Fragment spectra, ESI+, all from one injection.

{"id": 1, "precursorMz": 234.1314, "peakList": [[83.0501, 0.046, "C5H7O+"], [111.0441, 0.106, "C6H7O2+"], [155.0706, 0.215, "C8H11O3+ (C2H9NO2 lost)"], [173.0806, 0.273, "C8H13O4+ (C2H7NO lost)"], [199.0973, 0.049, "C10H15O4+ (H2O + NH3 lost)"], [217.1069, 1.000, "C10H17O5+ (NH3 lost)"], [234.1353, 0.056, "precursor"]]}
ID: [M+NH4]+ of C10H16O5; probably Lactone G (AA-DEG), O=C1CCCCC(=O)OCCOCCO1 or a near isomer. tR 7.9 min.
Candidates for C10H16O5 [M+NH4]+, with the chance of each: Lactone G (AA-DEG), O=C1CCCCC(=O)OCCOCCO1: 43% | none of these: 57%

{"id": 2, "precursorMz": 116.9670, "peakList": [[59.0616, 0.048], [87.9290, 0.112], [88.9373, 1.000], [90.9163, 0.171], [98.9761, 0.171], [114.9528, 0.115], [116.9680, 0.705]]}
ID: Reads as inorganic or metal-containing ion. tR 9.5 min.

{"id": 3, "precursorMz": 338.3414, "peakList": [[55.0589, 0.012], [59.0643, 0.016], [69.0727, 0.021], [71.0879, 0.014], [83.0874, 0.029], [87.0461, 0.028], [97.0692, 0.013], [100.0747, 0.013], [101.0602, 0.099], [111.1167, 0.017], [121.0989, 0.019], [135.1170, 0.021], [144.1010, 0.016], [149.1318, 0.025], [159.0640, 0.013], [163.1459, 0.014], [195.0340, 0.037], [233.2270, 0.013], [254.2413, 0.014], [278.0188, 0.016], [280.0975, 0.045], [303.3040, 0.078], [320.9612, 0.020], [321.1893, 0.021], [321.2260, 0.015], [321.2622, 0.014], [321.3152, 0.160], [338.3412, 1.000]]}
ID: The ion is C22H44NO+. tR 7.1 min.

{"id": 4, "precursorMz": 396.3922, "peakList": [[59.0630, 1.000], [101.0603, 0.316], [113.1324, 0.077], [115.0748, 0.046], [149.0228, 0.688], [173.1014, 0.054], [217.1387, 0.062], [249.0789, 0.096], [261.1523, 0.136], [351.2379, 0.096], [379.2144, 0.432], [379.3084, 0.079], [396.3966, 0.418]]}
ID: Fragments with one fitting formula: 113.1324 C8H17+, 101.0603 C5H9O2+. tR 7.9 min.

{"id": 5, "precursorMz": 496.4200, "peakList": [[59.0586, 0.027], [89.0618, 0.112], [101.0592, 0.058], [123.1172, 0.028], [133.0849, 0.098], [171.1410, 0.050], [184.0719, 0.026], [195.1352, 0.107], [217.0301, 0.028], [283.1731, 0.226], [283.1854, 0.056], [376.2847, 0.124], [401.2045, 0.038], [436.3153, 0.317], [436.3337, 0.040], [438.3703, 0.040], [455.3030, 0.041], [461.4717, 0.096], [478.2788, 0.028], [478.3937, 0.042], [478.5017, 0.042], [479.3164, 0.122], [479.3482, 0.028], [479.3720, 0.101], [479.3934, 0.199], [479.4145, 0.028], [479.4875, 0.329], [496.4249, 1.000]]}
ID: Tentative composition C26H58NO7+. tR 8.8 min.

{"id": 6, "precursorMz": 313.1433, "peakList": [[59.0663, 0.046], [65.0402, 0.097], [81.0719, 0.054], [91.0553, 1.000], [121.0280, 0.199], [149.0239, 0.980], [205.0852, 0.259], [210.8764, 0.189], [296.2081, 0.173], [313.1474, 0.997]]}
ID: Formula candidates: C19H21O4+ 0.86. If right, neutral C19H20O4, [M+H]+. Under C19H21O4+: peaks explained: 205.0852 C12H13O3+, 149.0239 C8H5O3+, 121.0280 C7H5O2+, 91.0553 C7H7+. tR 7.7 min.

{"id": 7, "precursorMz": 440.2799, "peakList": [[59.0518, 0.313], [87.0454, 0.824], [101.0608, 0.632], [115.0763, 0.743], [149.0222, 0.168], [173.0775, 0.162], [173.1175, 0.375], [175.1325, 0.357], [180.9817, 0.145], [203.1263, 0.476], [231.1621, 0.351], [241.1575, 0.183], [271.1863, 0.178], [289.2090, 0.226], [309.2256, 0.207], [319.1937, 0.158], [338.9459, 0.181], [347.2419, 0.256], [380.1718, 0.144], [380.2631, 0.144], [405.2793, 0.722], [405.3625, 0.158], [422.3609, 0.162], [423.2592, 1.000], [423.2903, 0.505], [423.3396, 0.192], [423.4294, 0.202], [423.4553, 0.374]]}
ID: Fragments with one fitting formula: 115.0763 C6H11O2+, 101.0608 C5H9O2+. tR 9.0 min.

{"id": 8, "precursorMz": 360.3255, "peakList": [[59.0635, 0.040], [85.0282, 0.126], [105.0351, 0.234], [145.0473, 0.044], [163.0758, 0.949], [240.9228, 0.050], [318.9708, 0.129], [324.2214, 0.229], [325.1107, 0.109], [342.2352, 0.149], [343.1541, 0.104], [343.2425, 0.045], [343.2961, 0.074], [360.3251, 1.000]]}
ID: Tentative composition C22H43NNaO+. Another ion of the same compound would help confirm this. Much of the strong signal is not assigned to this ion. tR 9.5 min.

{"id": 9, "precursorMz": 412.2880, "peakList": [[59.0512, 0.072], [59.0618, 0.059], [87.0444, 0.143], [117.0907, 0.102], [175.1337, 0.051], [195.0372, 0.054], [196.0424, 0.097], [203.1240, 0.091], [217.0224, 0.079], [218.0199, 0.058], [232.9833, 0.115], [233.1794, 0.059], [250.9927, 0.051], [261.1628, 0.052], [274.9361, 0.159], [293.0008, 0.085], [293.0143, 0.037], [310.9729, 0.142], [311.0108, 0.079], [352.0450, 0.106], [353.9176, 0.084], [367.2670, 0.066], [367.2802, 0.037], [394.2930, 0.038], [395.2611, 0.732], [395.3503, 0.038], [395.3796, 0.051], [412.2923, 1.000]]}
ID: Neutral losses: NH3 to 395.2611. Fragments with one fitting formula: 87.0444 C4H7O2+. Formula candidates: C23H42NO3S+ 0.29. tR 6.6 min.

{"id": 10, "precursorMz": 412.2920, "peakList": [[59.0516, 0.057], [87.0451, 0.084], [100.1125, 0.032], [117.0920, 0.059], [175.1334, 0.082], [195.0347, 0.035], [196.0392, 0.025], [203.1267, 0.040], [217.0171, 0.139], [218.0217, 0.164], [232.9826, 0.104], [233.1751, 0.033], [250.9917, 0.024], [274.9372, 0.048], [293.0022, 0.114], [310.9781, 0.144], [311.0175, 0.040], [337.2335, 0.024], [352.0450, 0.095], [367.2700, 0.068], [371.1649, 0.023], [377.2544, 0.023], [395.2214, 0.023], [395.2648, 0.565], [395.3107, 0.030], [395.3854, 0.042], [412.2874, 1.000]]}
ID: Neutral losses: NH3 to 395.2648, CH3NO to 367.2700. Fragments with one fitting formula: 117.0920 C6H13O2+, 100.1125 C6H14N+, 87.0451 C4H7O2+. tR 9.0 min.

{"id": 11, "precursorMz": 442.3362, "peakList": [[59.0513, 0.124], [117.0914, 0.120, "C6H13O2+"], [175.1321, 0.135, "C9H19O3+"], [233.1750, 0.082, "C12H25O4+"], [327.2897, 0.039, "C20H39O3+"], [407.2532, 0.053], [425.3123, 0.964, "C21H45O8+ (NH3 lost)"], [425.3967, 0.279], [442.3366, 1.000, "precursor"]]}
ID: [M+NH4]+ of C21H44O8; probably PPG (7), CC(O)COC(C)COC(C)COC(C)COC(C)COC(C)COC(C)CO or a near isomer. Likely class: Organooxygen compounds. tR 6.8 min.
Candidates for C21H44O8 [M+NH4]+, with the chance of each: PPG (7), CC(O)COC(C)COC(C)COC(C)COC(C)COC(C)COC(C)CO: 20% | CC(O)COCC(C)OCC(C)OCC(C)OCC(C)OCC(C)OCC(C)O: 7% | OCCCOCCCOCCCOCCCOCCCOCCCOCCCO: 6% | none of these: 67%

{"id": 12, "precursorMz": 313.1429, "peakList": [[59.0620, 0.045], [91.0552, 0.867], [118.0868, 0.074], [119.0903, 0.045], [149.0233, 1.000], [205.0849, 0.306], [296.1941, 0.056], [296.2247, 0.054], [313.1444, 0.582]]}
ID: Formula candidates: C19H21O4+ 0.88. If right, neutral C19H20O4, [M+H]+. Under C19H21O4+: fragment formulas: 205.0849 C12H13O3+, 149.0233 C8H5O3+, 91.0552 C7H7+. tR 7.1 min.

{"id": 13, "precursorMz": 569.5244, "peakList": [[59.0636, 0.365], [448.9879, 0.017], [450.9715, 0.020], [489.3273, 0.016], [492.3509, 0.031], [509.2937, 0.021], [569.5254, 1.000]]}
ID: Tentative composition C34H69N2O4+. Another ion of the same compound would help confirm this. tR 7.5 min.

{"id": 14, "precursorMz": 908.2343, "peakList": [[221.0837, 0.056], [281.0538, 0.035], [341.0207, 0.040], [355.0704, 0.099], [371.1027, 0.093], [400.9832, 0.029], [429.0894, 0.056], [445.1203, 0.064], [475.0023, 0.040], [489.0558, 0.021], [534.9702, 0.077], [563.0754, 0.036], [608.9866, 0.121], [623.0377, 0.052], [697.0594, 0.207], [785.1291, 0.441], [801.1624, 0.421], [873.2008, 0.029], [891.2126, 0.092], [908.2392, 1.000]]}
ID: Reads as siloxane background ion. A better scan would help confirm this. tR 7.8 min.

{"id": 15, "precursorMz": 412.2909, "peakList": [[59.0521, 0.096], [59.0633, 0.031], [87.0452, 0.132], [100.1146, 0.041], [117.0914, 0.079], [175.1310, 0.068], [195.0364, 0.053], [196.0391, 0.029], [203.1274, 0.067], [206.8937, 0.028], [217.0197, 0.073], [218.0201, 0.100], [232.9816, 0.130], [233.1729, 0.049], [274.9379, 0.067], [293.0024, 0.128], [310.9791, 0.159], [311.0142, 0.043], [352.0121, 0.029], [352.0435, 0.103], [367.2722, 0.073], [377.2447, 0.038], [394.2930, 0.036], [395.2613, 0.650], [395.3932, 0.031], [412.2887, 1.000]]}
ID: Neutral losses: CH3NO to 367.2722. Fragments with one fitting formula: 117.0914 C6H13O2+, 87.0452 C4H7O2+. tR 7.1 min.

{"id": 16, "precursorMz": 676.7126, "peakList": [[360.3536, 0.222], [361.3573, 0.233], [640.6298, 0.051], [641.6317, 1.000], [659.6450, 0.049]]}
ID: Reads as inorganic or metal-containing ion. tR 9.3 min.

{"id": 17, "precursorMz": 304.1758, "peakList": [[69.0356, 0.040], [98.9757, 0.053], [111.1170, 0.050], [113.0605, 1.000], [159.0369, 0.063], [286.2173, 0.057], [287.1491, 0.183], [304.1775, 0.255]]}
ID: Neutral losses: NH3 to 287.1491. Formula candidates: C14H26NO6+ 0.55. Under C14H26NO6+: fragment formulas: 287.1491 C14H23O6+, 113.0605 C6H9O2+, 111.1170 C8H15+. tR 7.9 min.

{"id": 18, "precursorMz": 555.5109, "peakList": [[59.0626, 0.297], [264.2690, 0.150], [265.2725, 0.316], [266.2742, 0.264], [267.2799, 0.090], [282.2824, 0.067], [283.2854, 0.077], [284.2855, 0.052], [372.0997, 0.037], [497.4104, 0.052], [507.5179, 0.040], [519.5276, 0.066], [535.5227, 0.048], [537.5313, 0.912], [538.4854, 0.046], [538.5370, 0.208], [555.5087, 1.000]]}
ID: Tentative composition C33H67N2O4+. Another ion of the same compound would help confirm this. Much of the strong signal is not assigned to this ion. tR 7.2 min.

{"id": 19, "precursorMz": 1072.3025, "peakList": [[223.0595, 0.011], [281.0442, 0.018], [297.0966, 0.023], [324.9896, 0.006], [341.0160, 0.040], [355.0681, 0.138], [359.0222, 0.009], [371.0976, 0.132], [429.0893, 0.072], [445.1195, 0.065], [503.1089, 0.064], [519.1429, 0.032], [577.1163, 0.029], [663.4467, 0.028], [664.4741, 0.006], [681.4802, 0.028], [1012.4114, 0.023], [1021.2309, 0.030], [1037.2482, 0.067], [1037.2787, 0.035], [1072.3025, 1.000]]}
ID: Reads as siloxane background ion. tR 7.8 min.

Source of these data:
Species: Homo sapiens
Method: positive mode
Run type: standard
Material: lipid standards
Project: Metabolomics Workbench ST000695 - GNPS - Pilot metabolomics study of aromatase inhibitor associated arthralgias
